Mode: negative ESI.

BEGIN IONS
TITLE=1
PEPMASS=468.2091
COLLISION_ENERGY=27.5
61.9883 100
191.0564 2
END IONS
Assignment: Formula candidates: C19H34NO12- (84% of fragment height); C20H38NO7S2- (89% of fragment height). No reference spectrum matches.

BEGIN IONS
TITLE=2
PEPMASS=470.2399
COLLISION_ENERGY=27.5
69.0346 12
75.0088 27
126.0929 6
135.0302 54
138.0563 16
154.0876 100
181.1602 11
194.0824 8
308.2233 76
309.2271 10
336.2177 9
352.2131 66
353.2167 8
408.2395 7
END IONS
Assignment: Formula candidates: C23H36NO9- (90% of fragment height). Top candidate: [M-H]- of C23H37NO9. Under C23H36NO9-: fragments: 408.2395 C22H34NO6-, 352.2131 C19H30NO5-, 336.2177 C19H30NO4-, 308.2233 C18H30NO3-, 194.0824 C10H12NO3-, 181.1602 C12H21O-, 154.0876 C8H12NO2-, 138.0563 C7H8NO2-, 135.0302 C4H7O5-, 126.0929 C7H12NO-, 75.0088 C2H3O3-, 69.0346 C4H5O-. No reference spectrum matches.

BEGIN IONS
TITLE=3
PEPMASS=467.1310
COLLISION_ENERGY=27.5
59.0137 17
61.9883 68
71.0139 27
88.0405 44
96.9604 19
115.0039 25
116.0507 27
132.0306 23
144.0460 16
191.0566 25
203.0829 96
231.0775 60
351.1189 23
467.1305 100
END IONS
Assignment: By mass alone: 116.0507 C8H6N-, 115.0039 C4H3O4-, 88.0405 C3H6NO2-, 71.0139 C3H3O2-, 59.0137 C2H3O2-. Formula candidates: C20H23N2O11- (96% of fragment height); C21H27N2O6S2- (100% of fragment height). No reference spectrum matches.

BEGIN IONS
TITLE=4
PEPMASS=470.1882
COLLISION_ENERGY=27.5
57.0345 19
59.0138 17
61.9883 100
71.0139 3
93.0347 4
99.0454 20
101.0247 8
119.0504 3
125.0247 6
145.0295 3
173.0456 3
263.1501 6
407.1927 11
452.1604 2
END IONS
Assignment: Formula candidates: C18H32NO13- (94% of fragment height). Under C18H32NO13-: main product ions: 263.1501 C12H23O6-, 125.0247 C6H5O3-, 101.0247 C4H5O3-, 99.0454 C5H7O2-, 59.0138 C2H3O2-, 57.0345 C3H5O-. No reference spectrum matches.

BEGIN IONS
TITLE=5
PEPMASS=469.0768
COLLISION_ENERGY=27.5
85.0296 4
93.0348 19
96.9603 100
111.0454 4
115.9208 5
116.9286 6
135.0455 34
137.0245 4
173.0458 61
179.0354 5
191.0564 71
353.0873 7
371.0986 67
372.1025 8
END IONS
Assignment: By mass alone: 173.0458 C7H9O5-, 93.0348 C6H5O-. Possible markers: 93.0348 (phenolate). Formula: undetermined. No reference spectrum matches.

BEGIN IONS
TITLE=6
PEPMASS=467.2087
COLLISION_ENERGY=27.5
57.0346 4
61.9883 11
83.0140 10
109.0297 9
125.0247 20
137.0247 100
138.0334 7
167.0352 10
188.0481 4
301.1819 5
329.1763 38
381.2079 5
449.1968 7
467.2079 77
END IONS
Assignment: By mass alone: 125.0247 C6H5O3-, 109.0297 C6H5O2-, 83.0140 C4H3O2-. Formula: undetermined. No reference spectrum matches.

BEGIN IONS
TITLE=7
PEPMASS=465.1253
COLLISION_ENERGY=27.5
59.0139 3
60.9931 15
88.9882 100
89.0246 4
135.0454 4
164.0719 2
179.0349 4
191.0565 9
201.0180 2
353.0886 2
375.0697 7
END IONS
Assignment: Tentative composition C18H25O14-. Confidence 0.66.
Peaks:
- 60.9931 CHO3-
- 88.9882 C2HO4-
- 191.0565 C7H11O6-

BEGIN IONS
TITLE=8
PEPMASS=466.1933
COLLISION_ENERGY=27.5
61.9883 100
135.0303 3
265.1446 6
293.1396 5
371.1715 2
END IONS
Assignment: Formula candidates: C19H32NO12- (100% of fragment height). Under C19H32NO12-: assigned ions: 293.1396 C16H21O5-, 265.1446 C15H21O4-. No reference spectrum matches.

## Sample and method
Source given for the study: Houttuynia cordata
Instrument: Q Exactive
Study: Reference metabolome of Houttuynia cordata, several tissues, redundant spectra removed
